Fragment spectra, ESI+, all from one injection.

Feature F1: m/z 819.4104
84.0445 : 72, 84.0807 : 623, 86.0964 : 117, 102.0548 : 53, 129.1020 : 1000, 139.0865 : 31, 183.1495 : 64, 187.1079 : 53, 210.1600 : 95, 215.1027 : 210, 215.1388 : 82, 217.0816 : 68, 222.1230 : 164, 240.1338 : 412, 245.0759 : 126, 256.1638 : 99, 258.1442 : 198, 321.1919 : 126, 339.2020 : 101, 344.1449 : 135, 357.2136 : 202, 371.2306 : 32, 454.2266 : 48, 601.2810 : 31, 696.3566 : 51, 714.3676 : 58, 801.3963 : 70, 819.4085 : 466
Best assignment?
Low-mass fragments fit 102.0548 C4H8NO2+, 86.0964 C5H12N+, 84.0807 C5H10N+, 84.0445 C4H6NO+. Possible markers: 84.0807 (lysine or pipecolate immonium). Observed at 93 s.

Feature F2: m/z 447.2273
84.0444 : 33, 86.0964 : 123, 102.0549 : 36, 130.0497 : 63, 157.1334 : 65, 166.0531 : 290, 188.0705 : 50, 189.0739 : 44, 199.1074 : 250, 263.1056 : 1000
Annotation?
Likely formula C19H34N4O6S ([M+H]+, ion C19H35N4O6S+). Likely class: Polypeptides. Observed at 81 s.
Peak formulas, by exact mass: 86.0964 = C5H12N+ | 130.0497 = C5H8NO3+ | 157.1334 = C8H17N2O+ | 166.0531 = C5H12NO3S+ | 188.0705 = C11H10NO2+ | 189.0739 = C12H13S+ | 199.1074 = C9H15N2O3+ | 263.1056 = C10H19N2O4S+

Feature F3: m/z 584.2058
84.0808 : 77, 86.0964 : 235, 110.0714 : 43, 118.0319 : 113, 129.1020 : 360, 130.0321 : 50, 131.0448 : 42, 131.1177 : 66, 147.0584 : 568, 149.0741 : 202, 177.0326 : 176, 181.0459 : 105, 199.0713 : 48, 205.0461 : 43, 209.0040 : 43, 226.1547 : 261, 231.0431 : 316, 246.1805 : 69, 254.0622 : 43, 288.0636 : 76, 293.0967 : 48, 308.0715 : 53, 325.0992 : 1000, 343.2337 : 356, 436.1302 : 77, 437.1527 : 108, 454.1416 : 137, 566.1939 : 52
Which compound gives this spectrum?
Likely formula C21H37N5O10S2 ([M+H]+, ion C21H38N5O10S2+). Observed at 91 s.
Peak formulas, by exact mass: 84.0808 = C5H10N+ | 86.0964 = C5H12N+ | 110.0714 = C5H8N3+ | 118.0319 = C4H8NOS+ | 129.1020 = C6H13N2O+ | 130.0321 = C5H8NOS+ | 131.0448 = C4H7N2O3+ | 131.1177 = C6H15N2O+ | 147.0584 = C5H11N2OS+ | 149.0741 = C5H13N2OS+ | 199.0713 = C8H11N2O4+ | 226.1547 = C11H20N3O2+ | 246.1805 = C11H24N3O3+ | 343.2337 = C16H31N4O4+ | 454.1416 = C15H28N5O7S2+ | 566.1939 = C21H36N5O9S2+
Possible structures for C21H37N5O10S2 [M+H]+ (probability): 0.20 CC(C)(CO)C(O)C(=O)NCCC(=O)NCCSSCC(NC(=O)CCC(N)C(=O)O)C(=O)NCC(=O)O (in silico) | 0.80 not listed

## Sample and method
Organism or sample type: Bacillus cereus
Instrument: Q Exactive
Preparation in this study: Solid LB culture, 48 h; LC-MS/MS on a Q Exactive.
Medium: LB agar
Genotype: cesD mutant
Time: 48 h
Strain: AH187
Data set: Baccereus
